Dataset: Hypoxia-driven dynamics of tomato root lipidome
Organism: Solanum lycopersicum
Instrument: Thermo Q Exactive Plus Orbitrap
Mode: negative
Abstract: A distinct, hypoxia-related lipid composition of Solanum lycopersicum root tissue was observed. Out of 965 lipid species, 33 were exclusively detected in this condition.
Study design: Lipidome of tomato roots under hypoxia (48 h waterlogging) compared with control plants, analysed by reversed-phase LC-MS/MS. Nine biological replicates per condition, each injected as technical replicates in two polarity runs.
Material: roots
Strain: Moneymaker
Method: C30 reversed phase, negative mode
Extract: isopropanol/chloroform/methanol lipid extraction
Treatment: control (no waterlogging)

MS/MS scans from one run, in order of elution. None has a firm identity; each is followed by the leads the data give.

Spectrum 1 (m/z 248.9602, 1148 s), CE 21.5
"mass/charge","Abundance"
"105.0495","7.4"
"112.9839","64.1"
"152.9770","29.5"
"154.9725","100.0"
Reads as inorganic or metal-containing ion.

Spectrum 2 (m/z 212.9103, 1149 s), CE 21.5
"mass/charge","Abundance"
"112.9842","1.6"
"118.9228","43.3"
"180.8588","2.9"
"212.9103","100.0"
Reads as inorganic or metal-containing ion.

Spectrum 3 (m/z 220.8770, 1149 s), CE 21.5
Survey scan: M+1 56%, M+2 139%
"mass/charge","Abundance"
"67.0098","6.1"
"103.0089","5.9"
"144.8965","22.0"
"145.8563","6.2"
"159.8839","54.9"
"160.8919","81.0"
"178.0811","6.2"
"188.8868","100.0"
Reads as inorganic or metal-containing ion.

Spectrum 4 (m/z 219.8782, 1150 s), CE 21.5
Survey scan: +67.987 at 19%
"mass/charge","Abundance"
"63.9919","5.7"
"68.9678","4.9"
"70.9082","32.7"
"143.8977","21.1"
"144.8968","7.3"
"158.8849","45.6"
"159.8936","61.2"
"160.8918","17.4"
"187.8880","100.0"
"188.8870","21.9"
Reads as inorganic or metal-containing ion.

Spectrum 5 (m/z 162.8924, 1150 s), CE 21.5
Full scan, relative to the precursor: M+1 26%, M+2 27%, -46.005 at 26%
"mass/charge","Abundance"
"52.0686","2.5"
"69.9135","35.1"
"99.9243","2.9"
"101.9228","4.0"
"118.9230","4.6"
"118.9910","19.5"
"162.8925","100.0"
Reads as inorganic or metal-containing ion.

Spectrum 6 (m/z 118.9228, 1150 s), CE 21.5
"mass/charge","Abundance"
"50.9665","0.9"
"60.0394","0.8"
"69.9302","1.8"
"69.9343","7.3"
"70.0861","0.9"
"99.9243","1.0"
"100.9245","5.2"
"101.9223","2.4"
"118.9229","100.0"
Reads as inorganic or metal-containing ion. A better scan would help confirm this.

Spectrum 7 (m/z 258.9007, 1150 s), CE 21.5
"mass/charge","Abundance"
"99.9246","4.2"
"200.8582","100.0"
Reads as inorganic or metal-containing ion.

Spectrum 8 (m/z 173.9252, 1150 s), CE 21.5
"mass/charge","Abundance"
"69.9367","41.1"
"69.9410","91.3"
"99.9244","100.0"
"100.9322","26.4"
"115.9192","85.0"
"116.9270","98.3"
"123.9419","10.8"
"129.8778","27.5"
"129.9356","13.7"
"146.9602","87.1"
Reads as inorganic or metal-containing ion.

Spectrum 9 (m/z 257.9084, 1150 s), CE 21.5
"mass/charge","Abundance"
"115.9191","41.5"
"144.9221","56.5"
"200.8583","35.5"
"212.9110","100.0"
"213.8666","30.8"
Reads as inorganic or metal-containing ion.

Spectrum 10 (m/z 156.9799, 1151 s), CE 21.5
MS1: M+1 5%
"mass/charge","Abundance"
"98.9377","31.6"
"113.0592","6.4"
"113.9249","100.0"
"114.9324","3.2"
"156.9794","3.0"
Reads as inorganic or metal-containing ion.

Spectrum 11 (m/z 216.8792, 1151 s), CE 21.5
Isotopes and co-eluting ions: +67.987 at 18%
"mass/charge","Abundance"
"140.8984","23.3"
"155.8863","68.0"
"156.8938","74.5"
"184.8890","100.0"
Reads as inorganic or metal-containing ion.

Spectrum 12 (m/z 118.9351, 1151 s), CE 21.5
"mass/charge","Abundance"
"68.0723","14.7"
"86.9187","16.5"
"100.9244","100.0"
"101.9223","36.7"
Reads as inorganic or metal-containing ion. The spectrum may be mixed.

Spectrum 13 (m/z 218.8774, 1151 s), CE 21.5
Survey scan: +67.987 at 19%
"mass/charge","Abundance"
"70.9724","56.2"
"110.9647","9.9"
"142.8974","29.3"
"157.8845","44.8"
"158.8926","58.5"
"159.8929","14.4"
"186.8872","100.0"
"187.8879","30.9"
Reads as inorganic or metal-containing ion.

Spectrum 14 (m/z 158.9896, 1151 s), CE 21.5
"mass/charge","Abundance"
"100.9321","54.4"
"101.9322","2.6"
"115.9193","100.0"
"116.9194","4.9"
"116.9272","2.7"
Reads as inorganic or metal-containing ion. The spectrum may be mixed.

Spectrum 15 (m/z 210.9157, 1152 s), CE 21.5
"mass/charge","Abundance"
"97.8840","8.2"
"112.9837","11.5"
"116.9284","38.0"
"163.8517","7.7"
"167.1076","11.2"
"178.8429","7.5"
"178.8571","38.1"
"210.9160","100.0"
Reads as inorganic or metal-containing ion.

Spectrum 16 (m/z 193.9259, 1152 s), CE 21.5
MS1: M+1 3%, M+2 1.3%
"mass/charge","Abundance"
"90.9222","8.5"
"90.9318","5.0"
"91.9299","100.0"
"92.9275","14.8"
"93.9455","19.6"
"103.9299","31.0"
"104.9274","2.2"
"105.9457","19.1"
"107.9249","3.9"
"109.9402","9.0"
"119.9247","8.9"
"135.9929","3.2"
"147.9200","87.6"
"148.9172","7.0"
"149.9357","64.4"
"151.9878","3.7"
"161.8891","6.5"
Reads as inorganic or metal-containing ion.

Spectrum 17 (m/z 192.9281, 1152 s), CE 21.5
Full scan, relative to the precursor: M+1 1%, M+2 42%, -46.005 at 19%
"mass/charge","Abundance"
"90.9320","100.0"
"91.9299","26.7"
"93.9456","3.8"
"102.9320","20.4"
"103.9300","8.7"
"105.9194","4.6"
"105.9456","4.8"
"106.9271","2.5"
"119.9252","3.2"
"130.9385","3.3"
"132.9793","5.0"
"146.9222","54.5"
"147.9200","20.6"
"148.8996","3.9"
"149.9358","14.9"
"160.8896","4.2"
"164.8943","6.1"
Reads as inorganic or metal-containing ion.

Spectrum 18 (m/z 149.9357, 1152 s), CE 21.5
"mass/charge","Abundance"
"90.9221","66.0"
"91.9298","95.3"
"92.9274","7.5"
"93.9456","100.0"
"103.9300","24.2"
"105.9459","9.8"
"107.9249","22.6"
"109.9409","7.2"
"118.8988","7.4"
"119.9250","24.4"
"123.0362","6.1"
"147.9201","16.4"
Reads as inorganic or metal-containing ion.

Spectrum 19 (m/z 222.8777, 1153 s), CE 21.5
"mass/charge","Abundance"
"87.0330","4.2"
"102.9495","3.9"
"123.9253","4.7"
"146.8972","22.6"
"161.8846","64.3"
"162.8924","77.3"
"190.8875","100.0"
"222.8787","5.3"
Reads as inorganic or metal-containing ion.
